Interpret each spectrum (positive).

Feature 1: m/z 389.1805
(83.0505;688) (C5H7O+)
(85.0774;480)
(111.0443;1472) (C6H7O2+)
(129.0548;589) (C6H9O3+)
(149.0233;10000) (C8H5O3+)
(155.0702;9253) (C8H11O3+)
(156.0759;1010)
(167.0340;1082) (C8H7O4+)
(173.0808;3433) (C8H13O4+)
(217.1069;1752) (C10H17O5+)
(345.1540;564) (C16H25O8+ (C2H4O lost))
(389.1802;3921) (C18H29O9+ (precursor))
What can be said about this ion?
Tentatively 1,4,7,14,17-pentaoxacyclotricosane-8,13,18,23-tetrone, O=C1CCCCC(=O)OCCOC(=O)CCCCC(=O)OCCOCCO1 (C18H28O9, [M+H]+). (p = 0.65). Elutes at 10.3 min.
Candidates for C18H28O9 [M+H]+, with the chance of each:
- 1,4,7,14,17-pentaoxacyclotricosane-8,13,18,23-tetrone, O=C1CCCCC(=O)OCCOC(=O)CCCCC(=O)OCCOCCO1 (65%)
- none of these (35%)

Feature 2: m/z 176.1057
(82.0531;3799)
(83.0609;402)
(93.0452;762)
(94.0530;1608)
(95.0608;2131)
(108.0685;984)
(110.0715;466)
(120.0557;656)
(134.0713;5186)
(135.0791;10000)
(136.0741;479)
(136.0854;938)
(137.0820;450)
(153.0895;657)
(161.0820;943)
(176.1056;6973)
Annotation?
Small ions: 134.0713 C7H8N3+, 120.0557 C6H6N3+. Elutes at 10.3 min.

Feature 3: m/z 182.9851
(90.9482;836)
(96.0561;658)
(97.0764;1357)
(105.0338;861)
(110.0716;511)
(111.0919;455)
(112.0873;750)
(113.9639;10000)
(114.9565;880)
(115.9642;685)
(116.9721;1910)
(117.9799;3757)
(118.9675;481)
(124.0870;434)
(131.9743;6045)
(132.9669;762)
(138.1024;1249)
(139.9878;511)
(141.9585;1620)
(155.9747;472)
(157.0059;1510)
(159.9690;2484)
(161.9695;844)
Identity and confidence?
Likely inorganic or metal-containing ion. (p = 0.80). Elutes at 10.3 min.

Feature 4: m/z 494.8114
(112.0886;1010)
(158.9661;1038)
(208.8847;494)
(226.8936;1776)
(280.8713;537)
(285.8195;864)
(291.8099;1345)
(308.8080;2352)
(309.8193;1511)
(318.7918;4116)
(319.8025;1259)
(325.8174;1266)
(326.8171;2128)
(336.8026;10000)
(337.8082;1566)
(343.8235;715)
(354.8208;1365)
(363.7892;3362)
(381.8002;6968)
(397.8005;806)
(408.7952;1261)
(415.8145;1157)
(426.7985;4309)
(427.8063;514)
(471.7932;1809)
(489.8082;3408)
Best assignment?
Likely inorganic or metal-containing ion. (p = 0.80). Elutes at 10.3 min.

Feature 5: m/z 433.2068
(83.0497;635) (C5H7O+)
(111.0443;1372) (C6H7O2+)
(127.0754;410) (C7H11O2+)
(155.0702;10000) (C8H11O3+)
(156.0734;1078)
(173.0808;2306) (C8H13O4+)
(217.1068;1536) (C10H17O5+)
(389.1802;820) (C18H29O9+ (C2H4O lost))
(433.2065;3555) (C20H33O10+ (precursor))
Identity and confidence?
Tentatively 1,4,7,14,17,20-hexaoxacyclohexacosane-8,13,21,26-tetrone, O=C1CCCCC(=O)OCCOCCOC(=O)CCCCC(=O)OCCOCCO1 (C20H32O10, [M+H]+). (p = 0.67). Elutes at 10.4 min.
Candidates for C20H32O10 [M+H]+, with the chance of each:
- 1,4,7,14,17,20-hexaoxacyclohexacosane-8,13,21,26-tetrone, O=C1CCCCC(=O)OCCOCCOC(=O)CCCCC(=O)OCCOCCO1 (67%)
- none of these (33%)

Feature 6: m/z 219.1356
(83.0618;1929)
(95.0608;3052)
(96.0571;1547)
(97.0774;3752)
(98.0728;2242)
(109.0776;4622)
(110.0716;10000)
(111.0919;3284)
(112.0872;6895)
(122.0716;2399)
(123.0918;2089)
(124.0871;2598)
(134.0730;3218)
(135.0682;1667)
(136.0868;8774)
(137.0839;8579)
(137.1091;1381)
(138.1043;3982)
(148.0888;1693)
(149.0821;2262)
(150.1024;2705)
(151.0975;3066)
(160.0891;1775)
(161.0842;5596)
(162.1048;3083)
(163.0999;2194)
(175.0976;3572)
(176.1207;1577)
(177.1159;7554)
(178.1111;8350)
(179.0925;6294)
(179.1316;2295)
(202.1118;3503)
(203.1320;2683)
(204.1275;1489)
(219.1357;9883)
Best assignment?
Ion formula C10H15N6+; adduct and structure open. This ion alone may not settle the call. Elutes at 10.4 min.

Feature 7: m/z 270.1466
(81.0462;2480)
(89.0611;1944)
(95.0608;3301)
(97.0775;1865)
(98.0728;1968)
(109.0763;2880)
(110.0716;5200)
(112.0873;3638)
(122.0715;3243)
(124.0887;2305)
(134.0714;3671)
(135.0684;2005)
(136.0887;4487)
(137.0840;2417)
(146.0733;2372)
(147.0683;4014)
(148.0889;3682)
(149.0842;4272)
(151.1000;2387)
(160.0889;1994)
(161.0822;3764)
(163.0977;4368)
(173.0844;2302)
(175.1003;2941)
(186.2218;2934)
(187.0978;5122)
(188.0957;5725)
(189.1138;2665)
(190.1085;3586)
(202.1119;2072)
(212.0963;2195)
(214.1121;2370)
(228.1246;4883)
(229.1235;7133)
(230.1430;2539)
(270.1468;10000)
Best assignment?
Mass differences fit C6H10O4 to 124.0887. Small ions: 134.0714 C7H8N3+, 109.0763 C6H9N2+, 97.0775 C5H9N2+, 95.0608 C5H7N2+, 89.0611 C4H9O2+. Often a marker: 89.0611 (polyethylene glycol unit); isomers are possible. Elutes at 10.4 min.

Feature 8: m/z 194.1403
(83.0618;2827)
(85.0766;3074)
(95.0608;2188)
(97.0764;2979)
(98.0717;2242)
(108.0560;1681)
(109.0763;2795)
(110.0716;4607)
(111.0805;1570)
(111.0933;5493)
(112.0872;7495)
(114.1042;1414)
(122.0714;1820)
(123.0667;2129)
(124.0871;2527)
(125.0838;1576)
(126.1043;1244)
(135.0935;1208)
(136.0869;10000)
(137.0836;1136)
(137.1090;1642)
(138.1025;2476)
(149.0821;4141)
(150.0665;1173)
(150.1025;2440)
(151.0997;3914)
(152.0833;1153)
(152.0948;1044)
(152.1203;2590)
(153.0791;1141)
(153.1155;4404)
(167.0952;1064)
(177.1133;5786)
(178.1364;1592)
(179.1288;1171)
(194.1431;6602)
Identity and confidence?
Mass differences fit C3H6 to 152.0948, C2H7N to 149.0821. Formula candidates: C9H16N5+ (79% of fragment height). Top candidate: [M+H]+ of C9H15N5. Under C9H16N5+: main product ions: 150.1025 C8H12N3+, 149.0821 C7H9N4+, 138.1025 C7H12N3+, 137.0836 C6H9N4+, 136.0869 C7H10N3+, 124.0871 C6H10N3+, 123.0667 C5H7N4+, 122.0714 C6H8N3+, 112.0872 C5H10N3+, 110.0716 C5H8N3+, 109.0763 C6H9N2+, 108.0560 C5H6N3+, 98.0717 C4H8N3+, 97.0764 C5H9N2+, 95.0608 C5H7N2+, 85.0766 C4H9N2+, 83.0618 C4H7N2+. Elutes at 10.4 min.

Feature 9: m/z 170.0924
(83.0609;3845) (C4H7N2+ (C3H5NO2 lost))
(83.0861;1046) (C6H11+ (CHN3O2 lost))
(84.0450;1202) (C4H6NO+ (C3H6N2O lost))
(84.0813;815) (C5H10N+ (C2H2N2O2 lost))
(85.0765;1429) (C4H9N2+ (C3H3NO2 lost))
(86.0614;454) (C4H8NO+ (C3H4N2O lost))
(87.0558;714) (C3H7N2O+ (C4H5NO lost))
(89.0714;5303) (C3H9N2O+ (C4H3NO lost))
(97.0765;1710) (C5H9N2+ (C2H3NO2 lost))
(98.0717;4180) (C4H8N3+ (C3H4O2 lost))
(99.0559;670) (C4H7N2O+ (C3H5NO lost))
(99.0920;1080) (C5H11N2+ (C2HNO2 lost))
(100.0873;919) (C4H10N3+ (C3H2O2 lost))
(101.0723;468) (C4H9N2O+ (C3H3NO lost))
(109.0765;672) (C6H9N2+ (CH3NO2 lost))
(110.0715;1313) (C5H8N3+ (C2H4O2 lost))
(111.0568;668) (C5H7N2O+ (C2H5NO lost))
(111.0919;4954) (C6H11N2+ (CHNO2 lost))
(112.0884;970)
(113.1076;2280)
(114.1030;553) (C5H12N3+ (C2O2 lost))
(124.0871;10000) (C6H10N3+ (CH2O2 lost))
(125.0726;1742)
(125.0834;521)
(125.0919;666)
(125.1090;635)
(126.1028;1737) (C6H12N3+ (CO2 lost))
(128.0835;813)
(128.1181;556)
(130.0401;580)
(131.0493;440)
(142.0974;1060) (C6H12N3O+ (CO lost))
(144.0557;960)
(152.1180;1150)
(154.1337;2202)
(170.0952;1048)
Best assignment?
C7H12N3O2+; most likely C7H11N3O2 as [M+H]+. No structure assigned. (p = 0.81). Elutes at 10.4 min.

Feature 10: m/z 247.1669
(83.0617;428) (C4H7N2+)
(85.0774;419) (C4H9N2+)
(95.0618;1000) (C5H7N2+)
(97.0764;683) (C5H9N2+)
(109.0776;500)
(110.0729;933)
(111.0932;642)
(112.0873;1185) (C5H10N3+)
(120.0573;487)
(122.0718;664) (C6H8N3+)
(124.0871;10000) (C6H10N3+)
(125.0920;713)
(134.0730;530)
(136.0869;668) (C7H10N3+)
(137.0821;4839) (C6H9N4+)
(138.1042;633) (C7H12N3+)
(148.0888;1119)
(149.0841;592)
(150.1047;494)
(161.0821;8174) (C8H9N4+ (C4H10N2 lost))
(162.1047;543)
(163.1000;555)
(164.1206;500)
(165.0772;883)
(165.1160;811)
(178.1113;458)
(179.0925;6157)
(180.0962;531)
(189.1160;674)
(202.1117;1387)
(205.1232;883)
(206.1434;425)
(207.0907;866)
(220.1191;2235)
(230.1437;442)
(247.1680;1593) (C12H19N6+ (precursor))
Which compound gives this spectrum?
Best ion formula, uncertain: C12H19N6+. The call may need more than this one scan. (p = 0.77). Elutes at 10.4 min.

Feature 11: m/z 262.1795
(85.0774;918)
(95.0617;707)
(97.0775;758)
(98.0725;521)
(109.0773;536)
(110.0727;980)
(111.0919;950)
(112.0873;1107)
(122.0728;559) (C8H10O+•)
(124.0871;997)
(134.0729;736) (C9H10O+•)
(136.0887;773) (C9H12O+•)
(137.0840;543) (C8H11NO+•)
(138.1043;696)
(139.0993;305)
(148.0885;311) (C10H12O+•)
(149.0842;740) (C9H11NO+•)
(150.1045;558) (C10H14O+•)
(151.0994;673) (C9H13NO+•)
(152.0831;308) (C9H12O2+•)
(155.0726;770)
(162.1039;310) (C11H14O+•)
(163.0998;606) (C10H13NO+•)
(173.0838;680) (C11H11NO+•)
(175.1007;803) (C11H13NO+•)
(176.0956;815)
(177.1157;847) (C11H15NO+•)
(179.1298;391)
(189.0926;568) (C12H13O2+ (C4H11N lost))
(203.1320;627) (C13H17NO+•)
(204.1274;640)
(216.1278;606)
(217.1231;531) (C14H17O2+ (C2H7N lost))
(218.1441;619)
(245.1575;779)
(262.1798;10000) (C16H24NO2+ (precursor))
Which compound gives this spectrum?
Best ion formula, uncertain: C16H24NO2+. (p = 0.81). Elutes at 10.4 min.

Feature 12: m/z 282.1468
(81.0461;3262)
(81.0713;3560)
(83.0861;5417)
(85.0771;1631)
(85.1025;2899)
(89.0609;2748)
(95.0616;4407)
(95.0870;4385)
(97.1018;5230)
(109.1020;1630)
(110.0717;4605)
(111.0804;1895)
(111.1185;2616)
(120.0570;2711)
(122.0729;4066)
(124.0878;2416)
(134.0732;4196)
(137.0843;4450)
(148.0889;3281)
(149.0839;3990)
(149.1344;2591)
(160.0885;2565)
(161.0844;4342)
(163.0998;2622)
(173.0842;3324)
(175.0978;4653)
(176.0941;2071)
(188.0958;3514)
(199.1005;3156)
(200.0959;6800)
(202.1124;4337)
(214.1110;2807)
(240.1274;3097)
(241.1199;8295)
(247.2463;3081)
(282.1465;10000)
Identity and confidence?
Small ions: 109.1020 C8H13+, 97.1018 C7H13+, 95.0616 C5H7N2+, 89.0609 C4H9O2+, 85.1025 C6H13+, 85.0771 C4H9N2+, 83.0861 C6H11+, 81.0713 C6H9+, 81.0461 C4H5N2+. Often a marker: 89.0609 (polyethylene glycol unit); isomers are possible. Formula candidates: C11H25NO5P+ (86% of fragment height). Elutes at 10.4 min.

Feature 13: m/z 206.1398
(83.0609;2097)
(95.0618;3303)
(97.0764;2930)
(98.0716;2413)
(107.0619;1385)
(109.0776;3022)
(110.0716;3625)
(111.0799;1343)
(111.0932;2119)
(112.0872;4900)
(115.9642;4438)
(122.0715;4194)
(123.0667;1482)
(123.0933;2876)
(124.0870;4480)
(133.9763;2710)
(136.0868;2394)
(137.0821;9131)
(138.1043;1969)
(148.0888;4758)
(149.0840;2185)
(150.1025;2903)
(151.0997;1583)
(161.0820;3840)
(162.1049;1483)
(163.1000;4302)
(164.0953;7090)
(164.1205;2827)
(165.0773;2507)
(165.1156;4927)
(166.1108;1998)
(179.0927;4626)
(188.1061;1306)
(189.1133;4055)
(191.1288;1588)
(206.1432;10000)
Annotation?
Mass differences fit NH3 to 189.1133, C2H7N to 161.0820. Small ions: 150.1025 C8H12N3+, 136.0868 C7H10N3+, 124.0870 C6H10N3+, 97.0764 C5H9N2+, 95.0618 C5H7N2+, 83.0609 C4H7N2+. Elutes at 10.4 min.

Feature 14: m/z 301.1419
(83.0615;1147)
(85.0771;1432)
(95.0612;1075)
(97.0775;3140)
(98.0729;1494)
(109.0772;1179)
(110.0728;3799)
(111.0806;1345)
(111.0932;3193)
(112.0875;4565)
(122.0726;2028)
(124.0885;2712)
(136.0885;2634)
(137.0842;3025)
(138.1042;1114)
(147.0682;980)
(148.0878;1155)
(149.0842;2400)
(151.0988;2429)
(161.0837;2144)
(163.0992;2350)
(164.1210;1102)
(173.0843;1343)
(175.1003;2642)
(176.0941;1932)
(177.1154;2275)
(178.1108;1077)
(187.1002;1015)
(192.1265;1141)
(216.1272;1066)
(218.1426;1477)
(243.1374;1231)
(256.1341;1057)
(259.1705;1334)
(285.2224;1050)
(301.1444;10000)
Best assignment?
Small ions: 111.0932 C6H11N2+, 109.0772 C6H9N2+, 97.0775 C5H9N2+, 95.0612 C5H7N2+, 85.0771 C4H9N2+, 83.0615 C4H7N2+. Elutes at 10.4 min.

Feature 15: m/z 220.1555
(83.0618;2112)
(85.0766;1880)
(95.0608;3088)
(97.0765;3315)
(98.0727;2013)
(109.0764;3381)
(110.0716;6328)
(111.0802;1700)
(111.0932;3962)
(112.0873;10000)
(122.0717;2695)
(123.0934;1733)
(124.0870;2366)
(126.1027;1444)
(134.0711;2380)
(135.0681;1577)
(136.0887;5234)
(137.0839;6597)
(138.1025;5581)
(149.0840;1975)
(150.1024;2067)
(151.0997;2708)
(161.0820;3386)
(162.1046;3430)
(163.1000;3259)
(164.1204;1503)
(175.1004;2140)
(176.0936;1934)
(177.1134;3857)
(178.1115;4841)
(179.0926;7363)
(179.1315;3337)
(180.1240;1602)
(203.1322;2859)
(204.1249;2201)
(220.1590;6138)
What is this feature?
Mass differences fit C3H9N to 161.0820. Small ions: 150.1024 C8H12N3+, 138.1025 C7H12N3+, 134.0711 C7H8N3+, 126.1027 C6H12N3+, 124.0870 C6H10N3+, 109.0764 C6H9N2+, 97.0765 C5H9N2+, 95.0608 C5H7N2+, 85.0766 C4H9N2+. Elutes at 10.4 min.

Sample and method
Acquired on: Q Exactive
Preparation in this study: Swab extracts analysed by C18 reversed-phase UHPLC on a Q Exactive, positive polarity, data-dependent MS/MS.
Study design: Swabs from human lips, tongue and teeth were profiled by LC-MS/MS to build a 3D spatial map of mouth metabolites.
Run details: method: C18 RP-UHPLC, Q Exactive, positive mode; run type: standard
Project: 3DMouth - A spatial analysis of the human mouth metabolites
